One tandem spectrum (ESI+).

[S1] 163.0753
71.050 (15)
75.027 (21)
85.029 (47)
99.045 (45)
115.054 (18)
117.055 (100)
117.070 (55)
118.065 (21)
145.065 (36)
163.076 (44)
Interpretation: C10H11O2+; most likely C10H10O2 as [M+H]+. No structure assigned. Elutes at 2.6 min.
Fragment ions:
71.050 = C4H7O+ (C6H4O lost)
85.029 = C4H5O2+ (C6H6 lost)
99.045 = C5H7O2+ (C5H4 lost)
115.054 = C9H7+ (CH4O2 lost)
117.070 = C9H9+ (CH2O2 lost)
145.065 = C10H9O+ (H2O lost)
163.076 = C10H11O2+ (precursor)
Candidates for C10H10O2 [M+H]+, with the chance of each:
24% p-hydroxyphenylbut-3-ene-2-one, CC(=O)C=Cc1ccc(O)cc1
9% 4-phenylbut-3-enoic acid, O=C(O)CC=Cc1ccccc1
6% O=C(O)C1CC1c1ccccc1
61% something else

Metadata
Organism listed for the study: Streptomyces
Mass spectrometer: Q Exactive
Run details: extract: methanol; genotype: wild type
Dataset: Comparative genomics metabolomics analysis of Streptomyces species
Keywords: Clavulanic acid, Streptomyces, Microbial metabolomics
